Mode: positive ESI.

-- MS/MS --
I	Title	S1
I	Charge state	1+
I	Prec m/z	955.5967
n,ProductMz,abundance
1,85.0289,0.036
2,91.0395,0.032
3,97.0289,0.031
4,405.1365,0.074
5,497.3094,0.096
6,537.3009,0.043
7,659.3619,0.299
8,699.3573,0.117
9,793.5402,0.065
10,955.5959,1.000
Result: Low-mass fragments fit 97.0289 C5H5O2+, 91.0395 C3H7O3+, 85.0289 C4H5O2+. RT = 13.2 min

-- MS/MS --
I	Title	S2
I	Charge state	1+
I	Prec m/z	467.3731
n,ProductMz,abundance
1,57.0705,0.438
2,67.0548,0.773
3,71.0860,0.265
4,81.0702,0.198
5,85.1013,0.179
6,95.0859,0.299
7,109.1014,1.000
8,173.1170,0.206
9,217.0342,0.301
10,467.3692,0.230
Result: Assigned ions: 173.1170 C9H17O3+, 109.1014 C8H13+, 95.0859 C7H11+, 71.0860 C5H11+, 67.0548 C5H7+, 57.0705 C4H9+. Ion formula probably C28H51O5+. Confidence 0.81. RT = 13.4 min

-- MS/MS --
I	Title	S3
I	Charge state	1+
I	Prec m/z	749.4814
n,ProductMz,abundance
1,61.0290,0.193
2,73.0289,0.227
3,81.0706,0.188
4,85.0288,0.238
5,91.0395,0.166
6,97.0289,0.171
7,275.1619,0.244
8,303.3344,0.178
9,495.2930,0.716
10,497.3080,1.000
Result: Low-mass fragments fit 97.0289 C5H5O2+, 85.0288 C4H5O2+, 81.0706 C6H9+, 73.0289 C3H5O2+, 61.0290 C2H5O2+. RT = 13.5 min

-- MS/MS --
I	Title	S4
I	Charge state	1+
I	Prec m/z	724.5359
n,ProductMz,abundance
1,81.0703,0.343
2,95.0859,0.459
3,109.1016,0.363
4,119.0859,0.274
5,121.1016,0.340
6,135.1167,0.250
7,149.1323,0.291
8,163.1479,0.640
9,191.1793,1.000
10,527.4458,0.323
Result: Low-mass fragments fit 121.1016 C9H13+, 119.0859 C9H11+, 109.1016 C8H13+, 95.0859 C7H11+, 81.0703 C6H9+. RT = 13.6 min

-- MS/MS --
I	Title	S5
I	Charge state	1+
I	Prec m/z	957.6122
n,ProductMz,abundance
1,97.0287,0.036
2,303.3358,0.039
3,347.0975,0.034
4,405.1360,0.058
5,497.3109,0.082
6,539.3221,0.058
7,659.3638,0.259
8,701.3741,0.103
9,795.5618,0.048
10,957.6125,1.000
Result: Neutral losses: C6H10O5 to 795.5618. Low-mass fragments fit 97.0287 C5H5O2+. RT = 13.6 min

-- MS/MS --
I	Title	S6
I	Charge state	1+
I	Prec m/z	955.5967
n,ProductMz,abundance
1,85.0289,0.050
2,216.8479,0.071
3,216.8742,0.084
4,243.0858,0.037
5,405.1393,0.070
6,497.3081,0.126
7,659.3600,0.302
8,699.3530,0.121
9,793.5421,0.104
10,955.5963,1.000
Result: Low-mass fragments fit 85.0289 C4H5O2+. RT = 13.7 min

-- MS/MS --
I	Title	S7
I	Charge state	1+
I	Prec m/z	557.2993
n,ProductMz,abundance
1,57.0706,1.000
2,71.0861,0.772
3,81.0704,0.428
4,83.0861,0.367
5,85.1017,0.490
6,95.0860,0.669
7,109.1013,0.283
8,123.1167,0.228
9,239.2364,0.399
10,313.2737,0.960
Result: Main product ions: 95.0860 C7H11+, 85.1017 C6H13+, 71.0861 C5H11+, 57.0706 C4H9+. Likely the lipid SQMG 16:0 (C25H48O11S, [M+H]+). Confidence 0.72. RT = 13.7 min

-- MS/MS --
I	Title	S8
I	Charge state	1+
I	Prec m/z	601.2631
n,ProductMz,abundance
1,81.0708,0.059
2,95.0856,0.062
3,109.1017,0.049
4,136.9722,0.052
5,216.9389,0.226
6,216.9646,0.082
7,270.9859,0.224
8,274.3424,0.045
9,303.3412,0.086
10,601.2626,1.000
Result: Low-mass fragments fit 109.1017 C8H13+, 95.0856 C7H11+. RT = 14.0 min

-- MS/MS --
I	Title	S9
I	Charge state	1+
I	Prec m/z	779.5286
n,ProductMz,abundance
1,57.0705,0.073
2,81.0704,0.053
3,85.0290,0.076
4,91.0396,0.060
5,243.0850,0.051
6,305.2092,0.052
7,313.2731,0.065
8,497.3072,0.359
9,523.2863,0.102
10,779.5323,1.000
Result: Low-mass fragments fit 91.0396 C3H7O3+, 85.0290 C4H5O2+, 81.0704 C6H9+, 57.0705 C4H9+. RT = 14.3 min

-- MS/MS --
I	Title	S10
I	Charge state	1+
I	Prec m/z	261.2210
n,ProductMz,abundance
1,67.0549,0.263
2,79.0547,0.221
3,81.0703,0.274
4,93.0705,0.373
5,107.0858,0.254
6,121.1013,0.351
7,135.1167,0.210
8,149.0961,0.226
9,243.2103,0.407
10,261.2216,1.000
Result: Fragment formulas: 149.0961 C10H13O+, 121.1013 C9H13+, 107.0858 C8H11+, 93.0705 C7H9+, 81.0703 C6H9+, 67.0549 C5H7+. Ion formula C18H29O+; adduct and structure open. Confidence 1.00. RT = 14.6 min

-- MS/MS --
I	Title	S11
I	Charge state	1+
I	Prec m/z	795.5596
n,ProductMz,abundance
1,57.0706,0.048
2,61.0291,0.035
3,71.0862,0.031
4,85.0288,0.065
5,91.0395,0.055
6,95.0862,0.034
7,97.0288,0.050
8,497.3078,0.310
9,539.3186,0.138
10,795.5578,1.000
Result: Ion C43H80NaO11+, likely [M+Na]+ of C43H80O11; structure open. RT = 14.7 min

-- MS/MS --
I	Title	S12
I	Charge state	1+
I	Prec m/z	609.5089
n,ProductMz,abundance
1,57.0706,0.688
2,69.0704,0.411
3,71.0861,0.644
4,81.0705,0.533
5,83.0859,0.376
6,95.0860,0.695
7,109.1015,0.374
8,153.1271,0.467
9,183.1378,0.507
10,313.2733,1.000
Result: Assigned ions: 95.0860 C7H11+, 57.0706 C4H9+. Ion formula C37H69O6+; adduct and structure open. Likely class: Glycerolipids. Confidence 1.00. RT = 14.9 min

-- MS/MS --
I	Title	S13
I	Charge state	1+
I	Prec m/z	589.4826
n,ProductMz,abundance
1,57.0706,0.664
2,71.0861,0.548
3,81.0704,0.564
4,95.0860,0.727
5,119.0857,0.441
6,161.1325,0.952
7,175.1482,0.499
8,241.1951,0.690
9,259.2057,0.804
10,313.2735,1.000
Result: Main product ions: 259.2057 C18H27O+, 241.1951 C18H25+, 161.1325 C12H17+, 95.0860 C7H11+. Ion formula C37H65O5+; adduct and structure open. Likely class: Glycerolipids. Confidence 0.99. RT = 15.2 min

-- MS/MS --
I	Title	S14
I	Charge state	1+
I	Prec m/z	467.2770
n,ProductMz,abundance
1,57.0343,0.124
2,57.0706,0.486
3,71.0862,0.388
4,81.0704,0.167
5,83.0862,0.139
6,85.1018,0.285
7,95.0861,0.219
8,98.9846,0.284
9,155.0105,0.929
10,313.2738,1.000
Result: Main product ions: 313.2738 C19H37O3+, 155.0105 C3H8O5P+, 98.9846 H4O4P+, 85.1018 C6H13+, 71.0862 C5H11+, 57.0706 C4H9+. Ion formula probably C22H44O8P+. Likely class: Glycerophospholipids. Confidence 0.68. RT = 15.2 min

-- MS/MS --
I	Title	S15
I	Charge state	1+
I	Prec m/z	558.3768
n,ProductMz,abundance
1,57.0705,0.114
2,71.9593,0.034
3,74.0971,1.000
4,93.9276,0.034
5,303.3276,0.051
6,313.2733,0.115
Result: Low-mass fragments fit 74.0971 C4H12N+, 57.0705 C4H9+. RT = 15.2 min

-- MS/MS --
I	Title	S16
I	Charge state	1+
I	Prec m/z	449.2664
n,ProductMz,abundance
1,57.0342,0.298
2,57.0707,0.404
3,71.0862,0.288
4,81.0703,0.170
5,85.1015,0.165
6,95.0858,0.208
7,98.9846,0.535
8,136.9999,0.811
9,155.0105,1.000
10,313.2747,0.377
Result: Formula candidates: C22H42O7P+ (71% of fragment height); C27H38NaO4+ (64% of fragment height). Top candidate: [M+H]+ of C22H41O7P. If C22H42O7P+: fragment formulas: 155.0105 C3H8O5P+, 136.9999 C3H6O4P+. RT = 15.2 min

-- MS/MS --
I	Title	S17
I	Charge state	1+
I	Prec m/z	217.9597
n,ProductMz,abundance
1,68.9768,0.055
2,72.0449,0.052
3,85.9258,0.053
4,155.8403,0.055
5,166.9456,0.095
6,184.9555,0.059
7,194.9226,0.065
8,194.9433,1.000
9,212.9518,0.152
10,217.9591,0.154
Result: Likely inorganic or metal-containing ion. Confidence 0.80. RT = 15.7 min

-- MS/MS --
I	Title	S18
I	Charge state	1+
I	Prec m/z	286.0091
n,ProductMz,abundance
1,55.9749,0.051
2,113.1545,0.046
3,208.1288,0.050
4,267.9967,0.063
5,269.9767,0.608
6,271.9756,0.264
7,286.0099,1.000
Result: Likely inorganic or metal-containing ion. Confidence 0.80. RT = 16.9 min

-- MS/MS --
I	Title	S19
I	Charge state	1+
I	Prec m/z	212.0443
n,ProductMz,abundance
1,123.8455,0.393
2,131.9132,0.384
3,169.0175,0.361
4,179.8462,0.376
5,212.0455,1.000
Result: Likely inorganic or metal-containing ion. Confidence 0.65. RT = 17.9 min

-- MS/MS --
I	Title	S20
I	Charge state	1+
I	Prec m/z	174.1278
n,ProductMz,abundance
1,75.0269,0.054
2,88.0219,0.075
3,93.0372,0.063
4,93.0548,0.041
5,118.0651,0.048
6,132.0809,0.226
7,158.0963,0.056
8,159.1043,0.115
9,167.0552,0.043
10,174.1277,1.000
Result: Assigned ions: 158.0963 C11H12N+, 132.0809 C9H10N+, 118.0651 C8H8N+. [M+H]+ of C12H15N; best candidate, uncertain: 2,2,4-Trimethyl-1,2-dihydroquinoline, CC1=CC(C)(C)Nc2ccccc21. Confidence 0.66. RT = 18.0 min.
Ranked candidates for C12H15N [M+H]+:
  2,2,4-Trimethyl-1,2-dihydroquinoline, CC1=CC(C)(C)Nc2ccccc21: 66%
  not listed: 34%

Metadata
Source: Synechococcus sp. PCC 7502
Mass spectrometer: Q Exactive HF
Material: cell pellet
Extract: methanol-water (4:1)
Method: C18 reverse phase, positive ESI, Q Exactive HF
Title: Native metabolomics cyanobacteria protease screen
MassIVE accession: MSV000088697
